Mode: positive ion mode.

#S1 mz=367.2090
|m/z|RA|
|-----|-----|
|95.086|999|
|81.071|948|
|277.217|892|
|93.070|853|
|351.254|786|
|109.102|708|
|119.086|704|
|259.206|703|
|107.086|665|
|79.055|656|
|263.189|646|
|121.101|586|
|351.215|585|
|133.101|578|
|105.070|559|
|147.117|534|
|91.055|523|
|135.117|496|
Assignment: Small ions: 147.117 C11H15+, 135.117 C10H15+, 133.101 C10H13+, 121.101 C9H13+, 119.086 C9H11+, 109.102 C8H13+, 107.086 C8H11+, 105.070 C8H9+, 95.086 C7H11+, 93.070 C7H9+, 91.055 C7H7+. Commonly read as 91.055 (benzyl or tropylium), though other structures fit. Retention time: 591 s.

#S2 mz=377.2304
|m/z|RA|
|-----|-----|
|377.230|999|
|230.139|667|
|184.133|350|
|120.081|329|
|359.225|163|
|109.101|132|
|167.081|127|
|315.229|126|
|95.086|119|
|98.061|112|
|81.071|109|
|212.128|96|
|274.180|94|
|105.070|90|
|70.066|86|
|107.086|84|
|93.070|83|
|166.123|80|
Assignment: Small ions: 167.081 C8H11N2O2+, 166.123 C10H16NO+, 120.081 C8H10N+, 109.101 C8H13+, 107.086 C8H11+, 105.070 C8H9+, 98.061 C5H8NO+, 95.086 C7H11+, 93.070 C7H9+, 81.071 C6H9+. Commonly read as 120.081 (phenylalanine immonium), though other structures fit. Retention time: 591 s.

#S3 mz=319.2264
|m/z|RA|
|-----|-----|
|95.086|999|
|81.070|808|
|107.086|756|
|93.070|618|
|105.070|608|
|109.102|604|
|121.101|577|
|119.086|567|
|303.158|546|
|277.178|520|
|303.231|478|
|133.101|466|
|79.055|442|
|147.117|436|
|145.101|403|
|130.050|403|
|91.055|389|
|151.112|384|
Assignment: Small ions: 151.112 C10H15O+, 147.117 C11H15+, 145.101 C11H13+, 133.101 C10H13+, 121.101 C9H13+, 119.086 C9H11+, 109.102 C8H13+, 107.086 C8H11+, 105.070 C8H9+, 95.086 C7H11+, 93.070 C7H9+, 91.055 C7H7+, 81.070 C6H9+. Commonly read as 91.055 (benzyl or tropylium), though other structures fit. Retention time: 595 s.

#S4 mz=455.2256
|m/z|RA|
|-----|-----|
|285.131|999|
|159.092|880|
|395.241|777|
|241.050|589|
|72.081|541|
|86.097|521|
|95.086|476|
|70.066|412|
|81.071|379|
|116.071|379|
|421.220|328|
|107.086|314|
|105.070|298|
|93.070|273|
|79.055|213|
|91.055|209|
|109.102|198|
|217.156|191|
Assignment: Small ions: 159.092 C10H11N2+, 116.071 C5H10NO2+, 109.102 C8H13+, 107.086 C8H11+, 105.070 C8H9+, 95.086 C7H11+, 93.070 C7H9+, 91.055 C7H7+, 86.097 C5H12N+, 79.055 C6H7+. Commonly read as 159.092 (tryptophan immonium), 91.055 (benzyl or tropylium), 86.097 (leucine or isoleucine immonium), though other structures fit. Retention time: 598 s.

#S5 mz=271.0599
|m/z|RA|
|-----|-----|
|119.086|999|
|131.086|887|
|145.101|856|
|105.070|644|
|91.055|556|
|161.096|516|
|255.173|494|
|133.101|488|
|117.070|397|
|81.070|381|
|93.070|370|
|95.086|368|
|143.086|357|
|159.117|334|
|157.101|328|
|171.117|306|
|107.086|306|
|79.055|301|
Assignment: Ion formula probably C15H11O5+. Retention time: 604 s.

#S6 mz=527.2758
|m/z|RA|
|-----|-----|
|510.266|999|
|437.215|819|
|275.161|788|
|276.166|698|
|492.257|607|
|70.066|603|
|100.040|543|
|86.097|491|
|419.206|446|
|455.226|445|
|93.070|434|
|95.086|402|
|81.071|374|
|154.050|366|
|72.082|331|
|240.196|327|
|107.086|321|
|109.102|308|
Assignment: C29H39N2O7+; most likely C29H38N2O7 as [M+H]+. No structure assigned. This scan alone may not settle the call. Retention time: 609 s.
Peaks: m/z 70.066 C4H8N+; m/z 72.082 C4H10N+; m/z 81.071 C6H9+; m/z 86.097 C5H12N+; m/z 93.070 C7H9+; m/z 95.086 C7H11+; m/z 100.040 C4H6NO2+; m/z 107.086 C8H11+; m/z 109.102 C8H13+; m/z 154.050 C7H8NO3+; m/z 240.196 C14H26NO2+; m/z 275.161 C12H23N2O5+; m/z 419.206 C23H31O7+

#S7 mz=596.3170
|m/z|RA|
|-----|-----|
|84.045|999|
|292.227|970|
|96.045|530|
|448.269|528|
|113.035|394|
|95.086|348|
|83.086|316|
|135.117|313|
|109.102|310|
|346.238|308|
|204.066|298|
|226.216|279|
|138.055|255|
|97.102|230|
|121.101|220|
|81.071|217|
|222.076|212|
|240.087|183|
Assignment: Small ions: 138.055 C7H8NO2+, 135.117 C10H15+, 121.101 C9H13+, 113.035 C4H5N2O2+, 109.102 C8H13+, 97.102 C7H13+, 96.045 C5H6NO+, 95.086 C7H11+, 84.045 C4H6NO+, 83.086 C6H11+. Commonly read as 84.045 (glutamate or glutamine fragment), though other structures fit. Candidate ion formulas, none certain: C29H46N3O10+ 0.34. Retention time: 610 s.

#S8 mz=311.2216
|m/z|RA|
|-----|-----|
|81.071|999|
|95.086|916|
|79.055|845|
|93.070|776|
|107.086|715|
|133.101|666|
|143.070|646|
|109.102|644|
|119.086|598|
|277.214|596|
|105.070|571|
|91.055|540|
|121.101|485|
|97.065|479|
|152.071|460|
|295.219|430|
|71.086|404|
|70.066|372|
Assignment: Small ions: 143.070 C7H11O3+, 133.101 C10H13+, 121.101 C9H13+, 119.086 C9H11+, 109.102 C8H13+, 107.086 C8H11+, 105.070 C8H9+, 97.065 C6H9O+, 95.086 C7H11+, 93.070 C7H9+, 91.055 C7H7+, 81.071 C6H9+. Commonly read as 91.055 (benzyl or tropylium), though other structures fit. Retention time: 612 s.

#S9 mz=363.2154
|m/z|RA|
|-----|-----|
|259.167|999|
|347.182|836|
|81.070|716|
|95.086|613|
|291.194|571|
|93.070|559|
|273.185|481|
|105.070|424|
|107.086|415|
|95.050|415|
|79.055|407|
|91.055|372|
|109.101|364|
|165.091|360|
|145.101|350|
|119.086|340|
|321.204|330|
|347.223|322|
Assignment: Mass differences fit C2H2O to 321.204. Small ions: 145.101 C11H13+, 119.086 C9H11+, 109.101 C8H13+, 107.086 C8H11+, 105.070 C8H9+, 95.086 C7H11+, 95.050 C6H7O+, 93.070 C7H9+, 91.055 C7H7+, 81.070 C6H9+. Commonly read as 91.055 (benzyl or tropylium), though other structures fit. Retention time: 613 s.

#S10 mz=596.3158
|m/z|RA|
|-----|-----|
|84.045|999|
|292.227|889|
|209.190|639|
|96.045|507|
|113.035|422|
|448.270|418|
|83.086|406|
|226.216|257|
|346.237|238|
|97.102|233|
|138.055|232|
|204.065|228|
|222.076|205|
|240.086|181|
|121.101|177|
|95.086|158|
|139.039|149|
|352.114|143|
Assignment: Small ions: 139.039 C7H7O3+, 138.055 C7H8NO2+, 121.101 C9H13+, 113.035 C4H5N2O2+, 97.102 C7H13+, 96.045 C5H6NO+, 95.086 C7H11+, 84.045 C4H6NO+, 83.086 C6H11+. Commonly read as 84.045 (glutamate or glutamine fragment), though other structures fit. Retention time: 614 s.

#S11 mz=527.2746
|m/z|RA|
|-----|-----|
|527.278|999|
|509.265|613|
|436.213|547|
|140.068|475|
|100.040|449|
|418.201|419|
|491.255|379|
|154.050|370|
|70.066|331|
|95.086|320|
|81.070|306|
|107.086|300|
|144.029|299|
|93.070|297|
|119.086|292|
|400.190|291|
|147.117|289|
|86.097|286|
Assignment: C29H39N2O7+; most likely C29H38N2O7 as [M+H]+. No structure assigned. Retention time: 615 s.
Chance of each structure for C29H38N2O7 [M+H]+: 10-epi-hydroxymaltophilin, CCC1CC2CC3C4CC=CC(=O)NCCC(O)C5NC(=O)C(=C(O)C=CC4CC(=O)C3C2(O)C1C)C5=O 10%; other 90%
Peaks: m/z 70.066 C4H8N+; m/z 81.070 C6H9+; m/z 86.097 C5H12N+; m/z 93.070 C7H9+; m/z 95.086 C7H11+; m/z 100.040 C4H6NO2+; m/z 107.086 C8H11+; m/z 119.086 C9H11+; m/z 144.029 C5H6NO4+; m/z 147.117 C11H15+; m/z 154.050 C7H8NO3+; m/z 400.190 C26H26NO3+; m/z 418.201 C26H28NO4+; m/z 436.213 C26H30NO5+; m/z 491.255 C29H35N2O5+; m/z 509.265 C29H37N2O6+; m/z 527.278 C29H39N2O7+ precursor

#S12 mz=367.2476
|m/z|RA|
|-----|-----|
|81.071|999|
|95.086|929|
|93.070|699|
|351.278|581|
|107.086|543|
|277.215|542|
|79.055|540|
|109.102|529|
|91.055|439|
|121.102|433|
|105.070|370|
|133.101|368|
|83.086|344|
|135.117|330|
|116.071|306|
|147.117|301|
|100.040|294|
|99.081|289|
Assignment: Small ions: 147.117 C11H15+, 135.117 C10H15+, 133.101 C10H13+, 121.102 C9H13+, 116.071 C5H10NO2+, 109.102 C8H13+, 107.086 C8H11+, 105.070 C8H9+, 100.040 C4H6NO2+, 99.081 C6H11O+, 95.086 C7H11+, 93.070 C7H9+, 91.055 C7H7+, 81.071 C6H9+, 79.055 C6H7+. Commonly read as 91.055 (benzyl or tropylium), though other structures fit. Retention time: 621 s.

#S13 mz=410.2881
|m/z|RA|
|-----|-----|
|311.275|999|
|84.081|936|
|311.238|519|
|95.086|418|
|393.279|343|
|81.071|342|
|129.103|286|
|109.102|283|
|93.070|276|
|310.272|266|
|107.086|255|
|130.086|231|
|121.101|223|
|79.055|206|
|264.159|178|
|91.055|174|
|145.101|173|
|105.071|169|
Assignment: Small ions: 145.101 C11H13+, 130.086 C6H12NO2+, 129.103 C6H13N2O+, 121.101 C9H13+, 109.102 C8H13+, 107.086 C8H11+, 105.071 C8H9+, 95.086 C7H11+, 93.070 C7H9+, 91.055 C7H7+, 84.081 C5H10N+. Commonly read as 91.055 (benzyl or tropylium), 84.081 (lysine or pipecolate immonium), though other structures fit. Retention time: 622 s.

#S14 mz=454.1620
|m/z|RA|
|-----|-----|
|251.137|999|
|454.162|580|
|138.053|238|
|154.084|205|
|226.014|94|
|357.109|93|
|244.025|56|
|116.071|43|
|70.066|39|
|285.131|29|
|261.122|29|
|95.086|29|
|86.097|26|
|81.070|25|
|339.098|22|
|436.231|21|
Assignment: C18H29N3NaO7S+; most likely C18H29N3O7S as [M+Na]+. No structure assigned. Retention time: 624 s.
Peaks: m/z 116.071 C5H10NO2+; m/z 138.053 C5H9NNaO2+; m/z 154.084 C6H13NNaO2+; m/z 251.137 C11H20N2NaO3+; m/z 357.109 C13H22N2NaO6S+; m/z 454.162 C18H29N3NaO7S+ precursor

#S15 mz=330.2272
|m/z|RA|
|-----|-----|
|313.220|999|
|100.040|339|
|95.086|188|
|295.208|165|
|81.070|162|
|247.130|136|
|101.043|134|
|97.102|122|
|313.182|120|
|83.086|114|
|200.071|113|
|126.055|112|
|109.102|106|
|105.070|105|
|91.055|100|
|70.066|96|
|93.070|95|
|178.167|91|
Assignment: Small ions: 126.055 C6H8NO2+, 109.102 C8H13+, 105.070 C8H9+, 100.040 C4H6NO2+, 97.102 C7H13+, 95.086 C7H11+, 93.070 C7H9+, 91.055 C7H7+, 83.086 C6H11+, 81.070 C6H9+. Retention time: 624 s.

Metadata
Source: Streptomyces clavuligerus
Mass spectrometer: Q Exactive
Genotype: nocE overexpression
Extract: methanol
Project: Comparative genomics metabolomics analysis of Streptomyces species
Keywords: Clavulanic acid, Streptomyces, Microbial metabolomics
Accession: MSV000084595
